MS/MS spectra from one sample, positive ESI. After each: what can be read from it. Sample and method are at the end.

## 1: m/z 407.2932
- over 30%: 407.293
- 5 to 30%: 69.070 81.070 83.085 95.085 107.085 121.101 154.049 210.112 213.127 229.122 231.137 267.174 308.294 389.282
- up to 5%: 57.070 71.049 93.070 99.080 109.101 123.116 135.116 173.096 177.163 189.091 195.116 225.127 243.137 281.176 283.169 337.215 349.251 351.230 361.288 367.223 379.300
Composition C28H39O2+; not identified further. A better scan would help confirm this. Estimated probability 0.95. RT = 480 s.
Peak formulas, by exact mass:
  57.070 = C4H9+
  69.070 = C5H9+
  71.049 = C4H7O+
  81.070 = C6H9+
  83.085 = C6H11+
  93.070 = C7H9+
  95.085 = C7H11+
  99.080 = C6H11O+
  107.085 = C8H11+
  109.101 = C8H13+
  123.116 = C9H15+
  135.116 = C10H15+
  173.096 = C12H13O+
  177.163 = C13H21+
  189.091 = C12H13O2+
  195.116 = C15H15+
  213.127 = C15H17O+
  225.127 = C16H17O+
  229.122 = C15H17O2+
  231.137 = C15H19O2+
  243.137 = C16H19O2+
  267.174 = C19H23O+
  283.169 = C19H23O2+
  337.215 = C23H29O2+
  349.251 = C25H33O+
  351.230 = C24H31O2+
  361.288 = C27H37+
  379.300 = C27H39O+
  389.282 = C28H37O+
  407.293 = C28H39O2+ precursor

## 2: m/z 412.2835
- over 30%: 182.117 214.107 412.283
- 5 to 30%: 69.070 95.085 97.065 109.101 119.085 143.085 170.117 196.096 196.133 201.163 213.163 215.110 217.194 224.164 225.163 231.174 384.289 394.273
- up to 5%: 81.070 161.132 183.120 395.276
Composition C26H38NO3+; not identified further. Estimated probability 0.99. RT = 481 s.
Peak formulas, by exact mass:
  69.070 = C5H9+
  81.070 = C6H9+
  95.085 = C7H11+
  97.065 = C6H9O+
  109.101 = C8H13+
  119.085 = C9H11+
  143.085 = C11H11+
  161.132 = C12H17+
  170.117 = C9H16NO2+
  182.117 = C10H16NO2+
  196.096 = C10H14NO3+
  196.133 = C11H18NO2+
  201.163 = C15H21+
  213.163 = C16H21+
  217.194 = C16H25+
  224.164 = C13H22NO2+
  225.163 = C17H21+
  231.174 = C16H23O+
  384.289 = C25H38NO2+
  394.273 = C26H36NO2+
  412.283 = C26H38NO3+ precursor

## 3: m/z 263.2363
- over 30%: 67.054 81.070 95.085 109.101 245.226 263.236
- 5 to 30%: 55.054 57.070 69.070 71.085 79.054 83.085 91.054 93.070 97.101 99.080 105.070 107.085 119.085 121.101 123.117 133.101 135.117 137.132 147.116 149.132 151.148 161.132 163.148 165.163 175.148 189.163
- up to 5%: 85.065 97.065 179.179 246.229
Composition C18H31O+; not identified further. Estimated probability 1.00. RT = 483 s.
Peak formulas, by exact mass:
  55.054 = C4H7+
  57.070 = C4H9+
  67.054 = C5H7+
  69.070 = C5H9+
  71.085 = C5H11+
  79.054 = C6H7+
  81.070 = C6H9+
  83.085 = C6H11+
  85.065 = C5H9O+
  91.054 = C7H7+
  93.070 = C7H9+
  95.085 = C7H11+
  97.065 = C6H9O+
  97.101 = C7H13+
  99.080 = C6H11O+
  105.070 = C8H9+
  107.085 = C8H11+
  109.101 = C8H13+
  119.085 = C9H11+
  123.117 = C9H15+
  133.101 = C10H13+
  135.117 = C10H15+
  137.132 = C10H17+
  147.116 = C11H15+
  149.132 = C11H17+
  151.148 = C11H19+
  161.132 = C12H17+
  163.148 = C12H19+
  165.163 = C12H21+
  175.148 = C13H19+
  179.179 = C13H23+
  189.163 = C14H21+
  245.226 = C18H29+
  263.236 = C18H31O+ precursor

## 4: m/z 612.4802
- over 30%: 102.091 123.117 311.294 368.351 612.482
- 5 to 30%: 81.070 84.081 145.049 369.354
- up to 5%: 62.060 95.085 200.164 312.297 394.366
Tentative composition C35H66NO7+. Estimated probability 0.62. RT = 483 s.
Peak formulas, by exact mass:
  62.060 = C2H8NO+
  81.070 = C6H9+
  84.081 = C5H10N+
  95.085 = C7H11+
  102.091 = C5H12NO+
  123.117 = C9H15+
  145.049 = C6H9O4+
  200.164 = C11H22NO2+
  311.294 = C20H39O2+
  368.351 = C23H46NO2+
  394.366 = C25H48NO2+
  612.482 = C35H66NO7+ precursor
Ranked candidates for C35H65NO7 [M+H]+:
  CCCCCCCCCCCCCCCCCC(=O)OCCN1C(C)(C)CC(OC(=O)CCC(=O)OCCO)CC1(C)C (in silico) 0.20
  other 0.80

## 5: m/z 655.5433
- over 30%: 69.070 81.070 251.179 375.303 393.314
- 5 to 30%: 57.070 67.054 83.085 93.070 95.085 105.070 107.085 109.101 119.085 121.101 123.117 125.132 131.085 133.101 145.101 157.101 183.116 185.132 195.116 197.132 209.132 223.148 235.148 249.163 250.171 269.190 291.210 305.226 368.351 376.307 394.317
Tentative formulas, best first: C46H71O2+, score 0.75. If C46H71O2+: main product ions: 393.314 C28H41O+, 375.303 C28H39+, 305.226 C23H29+, 291.210 C22H27+, 269.190 C19H25O+, 251.179 C19H23+, 249.163 C19H21+, 235.148 C18H19+, 223.148 C17H19+, 209.132 C16H17+, 197.132 C15H17+, 195.116 C15H15+, 185.132 C14H17+, 183.116 C14H15+, 157.101 C12H13+, 145.101 C11H13+, 133.101 C10H13+, 131.085 C10H11+, 125.132 C9H17+, 123.117 C9H15+, 119.085 C9H11+, 109.101 C8H13+, 107.085 C8H11+, 105.070 C8H9+, 95.085 C7H11+, 93.070 C7H9+, 83.085 C6H11+, 81.070 C6H9+, 69.070 C5H9+, 67.054 C5H7+, 57.070 C4H9+. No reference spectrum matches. RT = 484 s

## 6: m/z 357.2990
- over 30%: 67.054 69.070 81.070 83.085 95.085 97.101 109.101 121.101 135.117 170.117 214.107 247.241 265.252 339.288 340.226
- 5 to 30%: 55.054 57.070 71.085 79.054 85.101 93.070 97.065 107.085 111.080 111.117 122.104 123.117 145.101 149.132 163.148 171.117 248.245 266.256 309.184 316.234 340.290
Composition C21H41O4+; not identified further. Estimated probability 1.00. RT = 484 s.
Peak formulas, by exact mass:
  55.054 = C4H7+
  57.070 = C4H9+
  67.054 = C5H7+
  69.070 = C5H9+
  71.085 = C5H11+
  79.054 = C6H7+
  81.070 = C6H9+
  83.085 = C6H11+
  85.101 = C6H13+
  93.070 = C7H9+
  95.085 = C7H11+
  97.065 = C6H9O+
  97.101 = C7H13+
  107.085 = C8H11+
  109.101 = C8H13+
  111.080 = C7H11O+
  111.117 = C8H15+
  123.117 = C9H15+
  135.117 = C10H15+
  145.101 = C11H13+
  149.132 = C11H17+
  163.148 = C12H19+
  171.117 = C13H15+
  247.241 = C18H31+
  265.252 = C18H33O+
  339.288 = C21H39O3+

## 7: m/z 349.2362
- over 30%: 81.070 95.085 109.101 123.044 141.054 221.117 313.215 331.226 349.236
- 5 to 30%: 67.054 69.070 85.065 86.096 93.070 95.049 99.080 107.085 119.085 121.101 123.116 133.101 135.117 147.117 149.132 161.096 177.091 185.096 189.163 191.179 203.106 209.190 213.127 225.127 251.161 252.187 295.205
Neutral losses: H2O to 331.226, 2 H2O to 313.215, 3 H2O to 295.205. Fragments with one fitting formula: 149.132 C11H17+, 147.117 C11H15+, 141.054 C7H9O3+, 135.117 C10H15+, 133.101 C10H13+, 123.116 C9H15+, 123.044 C7H7O2+, 119.085 C9H11+, 109.101 C8H13+, 107.085 C8H11+, 99.080 C6H11O+, 95.085 C7H11+, 95.049 C6H7O+, 93.070 C7H9+, 86.096 C5H12N+, 85.065 C5H9O+, 81.070 C6H9+, 69.070 C5H9+, 67.054 C5H7+. Commonly read as 86.096 (leucine or isoleucine immonium), though other structures fit. No formula scored well. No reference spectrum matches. RT = 484 s

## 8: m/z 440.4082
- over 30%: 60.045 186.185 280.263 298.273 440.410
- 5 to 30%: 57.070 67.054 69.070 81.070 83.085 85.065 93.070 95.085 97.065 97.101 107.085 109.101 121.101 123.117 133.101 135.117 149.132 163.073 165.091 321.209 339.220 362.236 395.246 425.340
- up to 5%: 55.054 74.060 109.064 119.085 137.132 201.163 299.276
Tentative composition C27H54NO3+. Estimated probability 0.68. RT = 484 s.
Peak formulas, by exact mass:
  55.054 = C4H7+
  57.070 = C4H9+
  60.045 = C2H6NO+
  67.054 = C5H7+
  69.070 = C5H9+
  74.060 = C3H8NO+
  81.070 = C6H9+
  83.085 = C6H11+
  85.065 = C5H9O+
  93.070 = C7H9+
  95.085 = C7H11+
  97.065 = C6H9O+
  97.101 = C7H13+
  107.085 = C8H11+
  109.064 = C7H9O+
  109.101 = C8H13+
  119.085 = C9H11+
  123.117 = C9H15+
  133.101 = C10H13+
  135.117 = C10H15+
  137.132 = C10H17+
  149.132 = C11H17+
  165.091 = C10H13O2+
  186.185 = C11H24NO+
  201.163 = C15H21+
  280.263 = C18H34NO+
  298.273 = C18H36NO2+
  440.410 = C27H54NO3+ precursor

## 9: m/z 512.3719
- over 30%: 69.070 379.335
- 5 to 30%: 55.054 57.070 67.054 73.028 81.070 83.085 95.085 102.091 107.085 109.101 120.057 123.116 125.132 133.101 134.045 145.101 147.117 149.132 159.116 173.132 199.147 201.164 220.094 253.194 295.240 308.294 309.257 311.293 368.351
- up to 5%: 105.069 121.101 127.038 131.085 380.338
Tentative composition C32H50NO4+. Estimated probability 0.60. RT = 485 s.
Peak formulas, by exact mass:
  55.054 = C4H7+
  57.070 = C4H9+
  67.054 = C5H7+
  69.070 = C5H9+
  73.028 = C3H5O2+
  81.070 = C6H9+
  83.085 = C6H11+
  95.085 = C7H11+
  102.091 = C5H12NO+
  105.069 = C8H9+
  107.085 = C8H11+
  109.101 = C8H13+
  123.116 = C9H15+
  125.132 = C9H17+
  127.038 = C6H7O3+
  131.085 = C10H11+
  133.101 = C10H13+
  134.045 = C4H8NO4+
  145.101 = C11H13+
  147.117 = C11H15+
  149.132 = C11H17+
  159.116 = C12H15+
  173.132 = C13H17+
  199.147 = C15H19+
  201.164 = C15H21+
  253.194 = C19H25+
  308.294 = C20H38NO+
  309.257 = C23H33+
  311.293 = C20H39O2+
  379.335 = C28H43+
Ranked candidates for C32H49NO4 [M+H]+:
  1-(ergostan-3beta-yl)-aspartate, CC(C)C(C)C=CC(C)C1CCC2C3=CC=C4CC(OC(=O)C(N)CC(=O)O)CCC4(C)C3CCC21C 0.41
  other 0.59

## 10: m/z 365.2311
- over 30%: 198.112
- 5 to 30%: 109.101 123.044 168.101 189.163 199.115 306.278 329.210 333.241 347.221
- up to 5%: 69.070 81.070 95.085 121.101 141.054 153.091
Ion C21H33O5+, likely [M+H]+ of C21H32O5; structure open. Much of the strong signal is not assigned to this ion. RT = 485 s

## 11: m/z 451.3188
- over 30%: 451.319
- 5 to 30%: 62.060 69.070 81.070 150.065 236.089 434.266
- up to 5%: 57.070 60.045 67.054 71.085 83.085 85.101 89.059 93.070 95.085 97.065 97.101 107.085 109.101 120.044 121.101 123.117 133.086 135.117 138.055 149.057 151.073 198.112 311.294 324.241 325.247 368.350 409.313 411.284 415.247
Tentative composition C28H44NaO3+. A better scan would help confirm this. Estimated probability 0.72. RT = 485 s.
Peak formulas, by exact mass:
  57.070 = C4H9+
  67.054 = C5H7+
  69.070 = C5H9+
  71.085 = C5H11+
  81.070 = C6H9+
  83.085 = C6H11+
  85.101 = C6H13+
  93.070 = C7H9+
  95.085 = C7H11+
  97.065 = C6H9O+
  97.101 = C7H13+
  107.085 = C8H11+
  109.101 = C8H13+
  123.117 = C9H15+
  135.117 = C10H15+
  149.057 = C7H10NaO2+
  151.073 = C7H12NaO2+
  311.294 = C20H39O2+
  324.241 = C21H33NaO+•
  451.319 = C28H44NaO3+ precursor

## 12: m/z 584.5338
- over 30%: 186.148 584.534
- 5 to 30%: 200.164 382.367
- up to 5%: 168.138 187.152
Fragments with one fitting formula: 168.138 C10H18NO+. Tentative formulas, best first: C34H70N3O4+, score 0.10. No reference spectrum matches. RT = 486 s

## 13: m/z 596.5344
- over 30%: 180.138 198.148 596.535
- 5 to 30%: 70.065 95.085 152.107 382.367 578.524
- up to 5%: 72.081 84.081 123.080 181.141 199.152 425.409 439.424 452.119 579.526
Neutral losses: H2O to 578.524. Fragments with one fitting formula: 152.107 C9H14NO+, 123.080 C8H11O+, 95.085 C7H11+, 84.081 C5H10N+, 72.081 C4H10N+, 70.065 C4H8N+. Tentative formulas, best first: C35H70N3O4+, score 0.48. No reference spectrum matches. RT = 486 s

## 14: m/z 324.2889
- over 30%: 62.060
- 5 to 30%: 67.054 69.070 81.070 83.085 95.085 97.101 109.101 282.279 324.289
Tentatively the lipid NAE 18:2 (C20H37NO2, [M+H]+). Estimated probability 0.58. RT = 487 s.
Peak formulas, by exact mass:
  62.060 = C2H8NO+
  67.054 = C5H7+
  69.070 = C5H9+
  81.070 = C6H9+
  83.085 = C6H11+
  95.085 = C7H11+
  97.101 = C7H13+
  109.101 = C8H13+
  282.279 = C18H36NO+
  324.289 = C20H38NO2+ precursor

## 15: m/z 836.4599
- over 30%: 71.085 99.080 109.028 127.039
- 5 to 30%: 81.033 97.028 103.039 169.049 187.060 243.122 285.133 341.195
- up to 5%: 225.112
Fragments with one fitting formula: 169.049 C8H9O4+, 127.039 C6H7O3+, 109.028 C6H5O2+, 103.039 C4H7O3+, 99.080 C6H11O+, 97.028 C5H5O2+, 81.033 C5H5O+, 71.085 C5H11+. No formula scored well. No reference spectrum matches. RT = 487 s

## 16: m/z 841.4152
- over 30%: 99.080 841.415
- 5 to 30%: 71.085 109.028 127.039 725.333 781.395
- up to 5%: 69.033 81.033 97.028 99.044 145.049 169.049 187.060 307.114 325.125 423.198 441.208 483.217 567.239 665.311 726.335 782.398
Tentative composition C40H66NaO17+. Estimated probability 0.64. RT = 487 s.
Peak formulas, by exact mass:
  69.033 = C4H5O+
  71.085 = C5H11+
  81.033 = C5H5O+
  97.028 = C5H5O2+
  99.044 = C5H7O2+
  99.080 = C6H11O+
  109.028 = C6H5O2+
  127.039 = C6H7O3+
  145.049 = C6H9O4+
  169.049 = C8H9O4+
  187.060 = C8H11O5+
  307.114 = C14H20NaO6+
  325.125 = C14H22NaO7+
  423.198 = C20H32NaO8+
  441.208 = C20H34NaO9+
  567.239 = C26H40NaO12+
  665.311 = C32H50NaO13+
  725.333 = C34H54NaO15+
  781.395 = C38H62NaO15+
  841.415 = C40H66NaO17+ precursor

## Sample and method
Sample origin: Alternaria
Acquired on: Q Exactive
Study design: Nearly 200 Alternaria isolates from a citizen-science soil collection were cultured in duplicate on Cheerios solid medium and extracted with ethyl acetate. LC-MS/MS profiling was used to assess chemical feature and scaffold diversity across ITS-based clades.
Material: fungal culture extract
Method: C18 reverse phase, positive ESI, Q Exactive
Extract: ethyl acetate
Time: 3 weeks
Data set: Chemical and Genetic Fungal Diversity
